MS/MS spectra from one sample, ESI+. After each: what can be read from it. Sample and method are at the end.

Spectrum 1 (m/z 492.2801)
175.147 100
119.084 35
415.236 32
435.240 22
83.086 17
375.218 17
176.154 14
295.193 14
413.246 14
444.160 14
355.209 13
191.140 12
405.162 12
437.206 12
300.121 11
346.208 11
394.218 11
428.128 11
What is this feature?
C23H42NO10+; most likely C23H38O10 as [M+NH4]+. No structure assigned. A better scan would help confirm this. RT = 332 s.
Peak assignments: 375.218: C22H31O5+ | 355.209: C19H31O6+ | 300.121: C14H20O7+• | 295.193: C20H25NO+• | 175.147: C13H19+ | 119.084: C9H11+ | 83.086: C6H11+

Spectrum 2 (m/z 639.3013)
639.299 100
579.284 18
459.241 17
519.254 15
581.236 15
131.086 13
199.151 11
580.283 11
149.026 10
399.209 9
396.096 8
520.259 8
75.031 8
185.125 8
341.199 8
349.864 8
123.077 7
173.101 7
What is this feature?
Best ion formula, uncertain: C30H48NaO13+. A better scan would help confirm this. RT = 329 s

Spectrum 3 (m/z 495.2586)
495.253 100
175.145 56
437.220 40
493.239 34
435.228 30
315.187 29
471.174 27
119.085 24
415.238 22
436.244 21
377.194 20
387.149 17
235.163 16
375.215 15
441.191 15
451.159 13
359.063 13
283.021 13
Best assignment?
Best ion formula, uncertain: C24H40NaO9+. A better scan would help confirm this. RT = 331 s

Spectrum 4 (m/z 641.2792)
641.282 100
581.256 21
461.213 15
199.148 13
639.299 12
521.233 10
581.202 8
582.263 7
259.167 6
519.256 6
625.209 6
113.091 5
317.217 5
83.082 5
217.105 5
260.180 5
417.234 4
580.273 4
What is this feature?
Precursor loses C2H4O2 to 581.256, C6H12O6 to 461.213. No formula scored well. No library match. RT = 323 s

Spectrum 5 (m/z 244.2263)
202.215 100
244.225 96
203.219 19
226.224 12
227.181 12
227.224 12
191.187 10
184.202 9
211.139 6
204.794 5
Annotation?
Best ion formula, uncertain: C14H30NO2+. A better scan would help confirm this. RT = 325 s.
Peak assignments: 244.225: C14H30NO2+ precursor | 202.215: C12H28NO+
Chance of each structure for C14H29NO2 [M+H]+: 9-amino-8-hydroxy-2,11-dimethyldodecan-5-one, CC(C)CCC(=O)CCC(O)C(N)CC(C)C, p=10% | none of these, p=90%

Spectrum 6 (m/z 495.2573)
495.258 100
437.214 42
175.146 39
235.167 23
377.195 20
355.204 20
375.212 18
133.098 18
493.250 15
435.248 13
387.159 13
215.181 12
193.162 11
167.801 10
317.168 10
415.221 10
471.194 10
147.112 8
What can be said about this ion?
Best ion formula, uncertain: C24H40NaO9+. A better scan would help confirm this. RT = 326 s

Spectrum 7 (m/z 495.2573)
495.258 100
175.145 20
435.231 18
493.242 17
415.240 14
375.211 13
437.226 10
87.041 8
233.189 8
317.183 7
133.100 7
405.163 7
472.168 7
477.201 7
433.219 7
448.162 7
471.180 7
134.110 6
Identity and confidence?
Best ion formula, uncertain: C24H40NaO9+. A better scan would help confirm this. RT = 329 s

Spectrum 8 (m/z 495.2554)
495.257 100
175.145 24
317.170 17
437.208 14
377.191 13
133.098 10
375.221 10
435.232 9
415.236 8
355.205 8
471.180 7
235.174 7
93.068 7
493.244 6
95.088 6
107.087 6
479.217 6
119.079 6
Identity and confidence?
Best ion formula, uncertain: C24H40NaO9+. A better scan would help confirm this. RT = 327 s

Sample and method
Organism: Homo sapiens
MS platform: maXis impact HD
Material: stool (fecal swab)
Method: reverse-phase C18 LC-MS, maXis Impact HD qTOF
Extract: 90% ethanol-water
Title: American Gut Phase 1 - Metabolomics
Keywords: human, stool, fecal, metabolome
